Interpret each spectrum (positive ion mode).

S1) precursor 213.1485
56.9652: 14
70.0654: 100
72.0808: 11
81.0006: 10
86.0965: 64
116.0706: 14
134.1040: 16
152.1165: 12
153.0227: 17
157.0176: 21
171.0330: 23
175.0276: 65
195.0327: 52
No confident match or formula. Observed at 2.7 min.

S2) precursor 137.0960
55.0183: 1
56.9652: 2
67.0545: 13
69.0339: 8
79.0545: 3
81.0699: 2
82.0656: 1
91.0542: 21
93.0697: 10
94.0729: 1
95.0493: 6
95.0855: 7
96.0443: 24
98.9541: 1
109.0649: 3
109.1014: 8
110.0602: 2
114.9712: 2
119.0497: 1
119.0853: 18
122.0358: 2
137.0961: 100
Composition C9H13O+; not identified further. Observed at 2.8 min.
Assigned peaks: 55.0183 C3H3O+ (C6H10 lost) | 67.0545 C5H7+ (C4H6O lost) | 69.0339 C4H5O+ (C5H8 lost) | 79.0545 C6H7+ (C3H6O lost) | 81.0699 C6H9+ (C3H4O lost) | 91.0542 C7H7+ (C2H6O lost) | 93.0697 C7H9+ (C2H4O lost) | 95.0493 C6H7O+ (C3H6 lost) | 95.0855 C7H11+ (C2H2O lost) | 109.0649 C7H9O+ (C2H4 lost) | 109.1014 C8H13+ (CO lost) | 119.0853 C9H11+ (H2O lost) | 137.0961 C9H13O+ precursor

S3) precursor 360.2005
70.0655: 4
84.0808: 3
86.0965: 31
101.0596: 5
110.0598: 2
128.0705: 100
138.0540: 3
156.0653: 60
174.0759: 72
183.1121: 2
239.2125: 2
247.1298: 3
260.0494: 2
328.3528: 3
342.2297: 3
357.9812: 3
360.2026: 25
Likely formula C17H29NO7 ([M+H]+, ion C17H30NO7+). Likely class: Carboxylic acids and derivatives. Observed at 2.7 min.
Assigned peaks: 86.0965 C5H12N+ | 101.0596 C5H9O2+ | 128.0705 C6H10NO2+ | 156.0653 C7H10NO3+ | 174.0759 C7H12NO4+ (C10H18O3 lost) | 360.2026 C17H30NO7+ precursor

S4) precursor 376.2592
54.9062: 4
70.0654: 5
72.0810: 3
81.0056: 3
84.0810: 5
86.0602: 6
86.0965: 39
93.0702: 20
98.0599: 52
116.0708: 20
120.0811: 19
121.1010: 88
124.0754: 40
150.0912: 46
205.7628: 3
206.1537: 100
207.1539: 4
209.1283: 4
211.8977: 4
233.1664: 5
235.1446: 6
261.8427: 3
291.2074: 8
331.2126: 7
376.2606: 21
Tentative composition C21H34N3O3+. Another ion of the same compound would help confirm this. Observed at 2.8 min.
Assigned peaks: 70.0654 C4H8N+ | 84.0810 C5H10N+ | 86.0602 C4H8NO+ | 86.0965 C5H12N+ | 93.0702 C7H9+ | 98.0599 C5H8NO+ | 116.0708 C5H10NO2+ | 120.0811 C8H10N+ | 121.1010 C9H13+ | 124.0754 C7H10NO+ | 150.0912 C9H12NO+ | 206.1537 C13H20NO+ (C8H14N2O2 lost) | 235.1446 C13H19N2O2+ (C8H15NO lost) | 291.2074 C17H27N2O2+ (C4H7NO lost) | 376.2606 C21H34N3O3+ precursor

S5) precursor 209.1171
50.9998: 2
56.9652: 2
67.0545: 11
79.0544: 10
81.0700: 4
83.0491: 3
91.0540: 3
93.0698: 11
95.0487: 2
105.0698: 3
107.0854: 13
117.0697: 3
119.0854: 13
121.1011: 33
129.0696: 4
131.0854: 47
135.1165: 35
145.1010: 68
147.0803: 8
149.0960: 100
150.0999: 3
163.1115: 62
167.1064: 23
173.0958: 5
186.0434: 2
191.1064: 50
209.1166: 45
Tentatively 12-hydroxyjasmonic acid, O=C(O)CC1CCC(=O)C1CC=CCCO or a related isomer (C12H18O4, [M+H-H2O]+). Observed at 2.7 min.
Assigned peaks: 67.0545 C5H7+ (C7H10O3 lost) | 79.0544 C6H7+ (C6H10O3 lost) | 93.0698 C7H9+ (C5H8O3 lost) | 107.0854 C8H11+ (C4H6O3 lost) | 119.0854 C9H11+ (C3H6O3 lost) | 121.1011 C9H13+ (C3H4O3 lost) | 129.0696 C10H9+ (C2H8O3 lost) | 131.0854 C10H11+ (C2H6O3 lost) | 135.1165 C10H15+ (C2H2O3 lost) | 145.1010 C11H13+ (CH2O2 + H2O lost) | 147.0803 C10H11O+ (C2H6O2 lost) | 149.0960 C10H13O+ (C2H4O2 lost) | 163.1115 C11H15O+ (CH2O2 lost) | 167.1064 C10H15O2+ (C2H2O lost) | 173.0958 C12H13O+ (2 H2O lost) | 191.1064 C12H15O2+ (H2O lost) | 209.1166 C12H17O3+ precursor
Candidates for C12H18O4 [M+H-H2O]+, with the chance of each: 12-hydroxyjasmonic acid, O=C(O)CC1CCC(=O)C1CC=CCCO 22% | 4'-hydroxyjasmonic acid, CC(O)C=CCC1C(=O)CCC1CC(=O)O 6% | something else 72%

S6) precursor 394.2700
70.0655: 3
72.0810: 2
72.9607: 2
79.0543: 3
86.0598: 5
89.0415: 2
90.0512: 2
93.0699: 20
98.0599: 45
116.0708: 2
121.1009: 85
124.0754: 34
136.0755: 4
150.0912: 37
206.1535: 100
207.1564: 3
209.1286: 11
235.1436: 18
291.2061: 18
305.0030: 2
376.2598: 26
Tentative composition C21H36N3O4+. Observed at 2.8 min.
Assigned peaks: 86.0598 C4H8NO+ | 93.0699 C7H9+ | 98.0599 C5H8NO+ | 121.1009 C9H13+ | 124.0754 C7H10NO+ | 150.0912 C9H12NO+ | 206.1535 C13H20NO+ (C8H16N2O3 lost) | 209.1286 C11H17N2O2+ (C10H19NO2 lost) | 235.1436 C13H19N2O2+ (C8H17NO2 lost) | 291.2061 C17H27N2O2+ (C4H9NO2 lost) | 376.2598 C21H34N3O3+ (H2O lost)

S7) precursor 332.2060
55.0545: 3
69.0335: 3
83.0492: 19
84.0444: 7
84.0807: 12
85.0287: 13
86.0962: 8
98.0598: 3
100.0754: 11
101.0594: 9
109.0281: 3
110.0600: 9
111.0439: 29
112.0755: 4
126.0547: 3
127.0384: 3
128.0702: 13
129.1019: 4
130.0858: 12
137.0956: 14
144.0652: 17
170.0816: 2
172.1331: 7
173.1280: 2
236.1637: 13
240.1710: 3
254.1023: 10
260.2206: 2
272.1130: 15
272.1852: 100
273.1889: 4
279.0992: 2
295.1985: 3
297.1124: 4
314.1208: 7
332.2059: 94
Tentative composition C16H30NO6+. Observed at 2.7 min.
Assigned peaks: 83.0492 C5H7O+ | 84.0444 C4H6NO+ | 84.0807 C5H10N+ | 85.0287 C4H5O2+ | 86.0962 C5H12N+ | 100.0754 C5H10NO+ | 101.0594 C5H9O2+ | 110.0600 C6H8NO+ | 111.0439 C6H7O2+ | 128.0702 C6H10NO2+ | 130.0858 C6H12NO2+ | 137.0956 C9H13O+ (C7H17NO5 lost) | 144.0652 C6H10NO3+ (C10H20O3 lost) | 172.1331 C9H18NO2+ (C7H12O4 lost) | 236.1637 C14H22NO2+ (C2H8O4 lost) | 272.1852 C14H26NO4+ (C2H4O2 lost) | 332.2059 C16H30NO6+ precursor

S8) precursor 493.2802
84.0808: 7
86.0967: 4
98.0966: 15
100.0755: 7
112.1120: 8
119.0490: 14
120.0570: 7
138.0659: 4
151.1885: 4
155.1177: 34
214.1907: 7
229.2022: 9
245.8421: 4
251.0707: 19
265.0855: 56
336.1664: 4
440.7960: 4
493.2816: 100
Tentatively O=C1C2c3cc(ccc3OC2c2ccc(O)cc2)C2CC(O)=NCCCN1CCCCNCCCN2 or a related isomer (C28H36N4O4, [M+H]+). Observed at 2.7 min.
Assigned peaks: 84.0808 C5H10N+ | 86.0967 C5H12N+ | 98.0966 C6H12N+ | 100.0755 C5H10NO+ | 112.1120 C7H14N+ | 119.0490 C8H7O+ | 120.0570 C8H8O+• | 138.0659 C6H8N3O+ | 155.1177 C8H15N2O+ | 214.1907 C11H24N3O+ | 229.2022 C11H25N4O+ | 251.0707 C16H11O3+ | 265.0855 C17H13O3+ | 493.2816 C28H37N4O4+ precursor
Candidates for C28H36N4O4 [M+H]+, with the chance of each: O=C1C2c3cc(ccc3OC2c2ccc(O)cc2)C2CC(O)=NCCCN1CCCCNCCCN2 35% | O=C1CC2NCCCNCCCCN(CCCN1)C(=O)C=Cc1ccc(O)c(c1)Oc1ccc2cc1 12% | O=C1CC2NCCCNCCCCN(CCCN1)C(=O)C1c3c(cccc32)OC1c1ccc(O)cc1 11% | O=C1CC2NCCCCNCCCN(CCCN1)C(=O)C1c3cc2ccc3OC1c1ccc(O)cc1 6% | something else 36%

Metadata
Source: Mus musculus
Instrument: Q Exactive
Sample: treatment: MV; extract: methanol-water (1:1); method: C18 reverse phase, positive mode, Q Exactive; material: stool; strain: C57BL/6N; time: surgery; sleep: ad libitum; latitude and longitude as deposited: 42.06 N, 87.67 W
Data set: ONR Primary - Stool
Tags: sleep, GNPS, ONR, Stool, Metabolomics
